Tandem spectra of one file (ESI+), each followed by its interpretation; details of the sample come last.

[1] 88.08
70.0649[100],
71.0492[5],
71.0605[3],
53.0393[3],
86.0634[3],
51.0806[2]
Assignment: No annotation. It comes off at 6.7 min.

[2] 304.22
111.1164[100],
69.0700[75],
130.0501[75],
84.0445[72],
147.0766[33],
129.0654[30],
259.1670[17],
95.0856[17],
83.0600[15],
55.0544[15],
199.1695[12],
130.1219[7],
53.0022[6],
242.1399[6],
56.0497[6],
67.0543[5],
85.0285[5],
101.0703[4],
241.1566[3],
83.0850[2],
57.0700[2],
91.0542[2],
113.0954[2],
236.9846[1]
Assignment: Low-mass fragments fit 95.0856 C7H11+, 84.0445 C4H6NO+, 83.0600 C4H7N2+, 69.0700 C5H9+, 56.0497 C3H6N+, 55.0544 C4H7+. It comes off at 7.0 min.

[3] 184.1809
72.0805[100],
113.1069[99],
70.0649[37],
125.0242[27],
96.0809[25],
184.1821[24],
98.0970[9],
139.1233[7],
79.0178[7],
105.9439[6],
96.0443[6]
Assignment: Low-mass fragments fit 139.1233 C8H15N2+, 113.1069 C6H13N2+, 98.0970 C6H12N+, 96.0809 C6H10N+, 72.0805 C4H10N+, 70.0649 C4H8N+. It comes off at 7.5 min.

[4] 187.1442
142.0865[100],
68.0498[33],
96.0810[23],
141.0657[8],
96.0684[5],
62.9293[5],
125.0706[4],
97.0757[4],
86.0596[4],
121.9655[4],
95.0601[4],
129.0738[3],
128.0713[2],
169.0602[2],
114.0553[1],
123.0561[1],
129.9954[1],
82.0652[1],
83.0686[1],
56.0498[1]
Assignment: Low-mass fragments fit 142.0865 C7H12NO2+, 96.0810 C6H10N+, 68.0498 C4H6N+. It comes off at 7.7 min.

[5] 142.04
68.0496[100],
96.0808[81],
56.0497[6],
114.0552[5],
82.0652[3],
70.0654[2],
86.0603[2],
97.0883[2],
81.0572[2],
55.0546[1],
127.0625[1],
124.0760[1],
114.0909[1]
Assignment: Low-mass fragments fit 68.0496 C4H6N+. It comes off at 7.7 min.

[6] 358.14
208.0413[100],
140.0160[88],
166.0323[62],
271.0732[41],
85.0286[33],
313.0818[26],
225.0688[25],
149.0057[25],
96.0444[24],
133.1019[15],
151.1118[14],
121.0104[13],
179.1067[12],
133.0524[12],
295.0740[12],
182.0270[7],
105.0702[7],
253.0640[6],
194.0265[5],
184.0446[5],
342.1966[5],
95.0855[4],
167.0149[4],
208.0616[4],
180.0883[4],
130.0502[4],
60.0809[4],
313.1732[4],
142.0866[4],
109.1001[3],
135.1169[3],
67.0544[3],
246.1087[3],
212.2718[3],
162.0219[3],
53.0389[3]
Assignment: Low-mass fragments fit 151.1118 C10H15O+, 105.0702 C8H9+, 96.0444 C5H6NO+, 85.0286 C4H5O2+. It comes off at 7.7 min.

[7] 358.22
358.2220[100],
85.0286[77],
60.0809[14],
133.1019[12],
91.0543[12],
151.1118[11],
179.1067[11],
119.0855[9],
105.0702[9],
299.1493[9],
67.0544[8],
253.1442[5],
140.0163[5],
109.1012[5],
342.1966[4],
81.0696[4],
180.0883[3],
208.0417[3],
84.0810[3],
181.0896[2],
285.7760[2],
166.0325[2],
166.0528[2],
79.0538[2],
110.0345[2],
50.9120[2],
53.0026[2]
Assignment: Low-mass fragments fit 151.1118 C10H15O+, 119.0855 C9H11+, 109.1012 C8H13+, 105.0702 C8H9+, 91.0543 C7H7+, 85.0286 C4H5O2+, 67.0544 C5H7+, 60.0809 C3H10N+. It comes off at 8.0 min.

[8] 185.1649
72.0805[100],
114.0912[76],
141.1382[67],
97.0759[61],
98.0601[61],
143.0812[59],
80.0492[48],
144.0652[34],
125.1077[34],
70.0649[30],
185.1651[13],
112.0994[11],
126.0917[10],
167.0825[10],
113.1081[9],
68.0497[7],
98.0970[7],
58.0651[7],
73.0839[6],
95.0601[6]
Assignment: Low-mass fragments fit 141.1382 C8H17N2+, 126.0917 C7H12NO+, 125.1077 C7H13N2+, 114.0912 C6H12NO+, 98.0970 C6H12N+, 98.0601 C5H8NO+, 97.0759 C5H9N2+, 72.0805 C4H10N+, 70.0649 C4H8N+, 68.0497 C4H6N+, 58.0651 C3H8N+. It comes off at 8.6 min.

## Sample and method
Organism: Homo sapiens
Mass spectrometer: Q Exactive
Run details: smoking: NonSmoker; material: urine; method: pHILIC, Q Exactive, positive mode MS/MS; extract: chloroform/methanol/water (1:3:1); clinical group: resistant hypertension patients
Title: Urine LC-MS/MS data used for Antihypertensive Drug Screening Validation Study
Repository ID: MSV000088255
